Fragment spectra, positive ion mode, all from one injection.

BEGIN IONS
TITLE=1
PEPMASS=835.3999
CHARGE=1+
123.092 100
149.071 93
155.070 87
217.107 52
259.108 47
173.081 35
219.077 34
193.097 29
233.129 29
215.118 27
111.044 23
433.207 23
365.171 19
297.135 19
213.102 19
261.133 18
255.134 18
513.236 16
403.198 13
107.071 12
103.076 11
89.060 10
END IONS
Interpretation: Low-mass fragments fit 89.060 C4H9O2+. No confident formula. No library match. Observed at 4.3 min.

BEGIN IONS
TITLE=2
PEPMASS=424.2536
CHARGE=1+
129.091 100 C7H13O2+
217.107 38 C10H17O5+
155.070 25
173.081 20 C8H13O4+
111.044 9 C6H7O2+
130.094 9
261.133 9 C12H21O6+
191.128 7 C9H19O4+
85.065 5 C5H9O+
218.110 5
129.055 3
345.191 3
103.076 3
89.060 3
156.074 3
199.097 3
174.084 2
83.050 2
101.060 2
262.136 1
87.045 1
149.071 1
END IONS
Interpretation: Likely formula C19H34O9 ([M+NH4]+, ion C19H38NO9+). Observed at 4.4 min.

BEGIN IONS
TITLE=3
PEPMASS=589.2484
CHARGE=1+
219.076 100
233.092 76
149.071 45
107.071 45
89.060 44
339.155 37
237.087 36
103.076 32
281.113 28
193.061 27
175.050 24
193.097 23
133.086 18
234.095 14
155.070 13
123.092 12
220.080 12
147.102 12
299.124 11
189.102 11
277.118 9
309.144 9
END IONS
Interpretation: Low-mass fragments fit 89.060 C4H9O2+. No confident formula. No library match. Observed at 4.6 min.

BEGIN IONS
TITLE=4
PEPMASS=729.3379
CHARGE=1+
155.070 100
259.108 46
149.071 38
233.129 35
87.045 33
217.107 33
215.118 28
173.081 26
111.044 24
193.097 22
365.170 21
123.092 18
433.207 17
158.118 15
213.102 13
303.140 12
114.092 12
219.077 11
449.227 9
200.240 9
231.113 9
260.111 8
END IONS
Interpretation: Low-mass fragments fit 87.045 C4H7O2+. Formula candidates: C41H49N2O10+ 0.16. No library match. Observed at 4.5 min.

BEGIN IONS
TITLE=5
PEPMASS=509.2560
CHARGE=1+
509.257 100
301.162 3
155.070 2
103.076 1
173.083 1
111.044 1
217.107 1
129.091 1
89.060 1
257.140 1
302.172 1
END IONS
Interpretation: Low-mass fragments fit 89.060 C4H9O2+. Formula candidates: C30H37O7+ 0.26. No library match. Observed at 5.0 min.

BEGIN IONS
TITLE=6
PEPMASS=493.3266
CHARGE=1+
155.070 100
173.081 41 C8H13O4+
217.107 36 C10H17O5+
493.327 31 precursor
114.092 30 C6H12NO+
433.207 27
389.180 19
111.044 18 C6H7O2+
261.133 18 C12H21O6+
477.233 15
123.092 7 C7H11N2+
83.050 6 C5H7O+
129.055 5 C6H9O3+
219.174 5 C15H23O+
149.071 5 C8H9N2O+
156.074 4
199.096 4
229.155 3
127.076 3
89.060 3
345.154 3
434.210 3
END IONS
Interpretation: Likely formula C27H44N2O6 ([M+H]+, ion C27H45N2O6+). Observed at 4.6 min.

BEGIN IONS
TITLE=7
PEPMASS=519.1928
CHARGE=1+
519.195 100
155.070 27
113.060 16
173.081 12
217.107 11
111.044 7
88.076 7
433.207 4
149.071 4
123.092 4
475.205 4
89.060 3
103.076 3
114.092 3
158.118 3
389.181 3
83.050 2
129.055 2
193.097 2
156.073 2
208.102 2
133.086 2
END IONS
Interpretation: Precursor loses CO2 to 475.205. Low-mass fragments fit 89.060 C4H9O2+, 88.076 C4H10NO+. No confident formula. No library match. Observed at 4.5 min.

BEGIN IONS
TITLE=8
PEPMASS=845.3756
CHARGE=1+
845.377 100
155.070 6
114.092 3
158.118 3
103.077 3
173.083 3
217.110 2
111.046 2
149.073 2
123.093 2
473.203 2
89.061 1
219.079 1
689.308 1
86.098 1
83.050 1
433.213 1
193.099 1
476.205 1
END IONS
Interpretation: Low-mass fragments fit 123.093 C7H11N2+, 89.061 C4H9O2+, 86.098 C5H12N+. No confident formula. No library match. Observed at 5.2 min.

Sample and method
Source: Homo sapiens
Instrument: Q Exactive
Preparation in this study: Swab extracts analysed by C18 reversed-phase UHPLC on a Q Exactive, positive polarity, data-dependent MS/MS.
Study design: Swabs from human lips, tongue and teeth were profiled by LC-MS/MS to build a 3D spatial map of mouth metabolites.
Sample metadata: method: C18 RP-UHPLC, Q Exactive, positive mode; material: mouth swab
Title: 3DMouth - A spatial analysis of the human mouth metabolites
Tags: Human, Swab, Mouth, Teeth
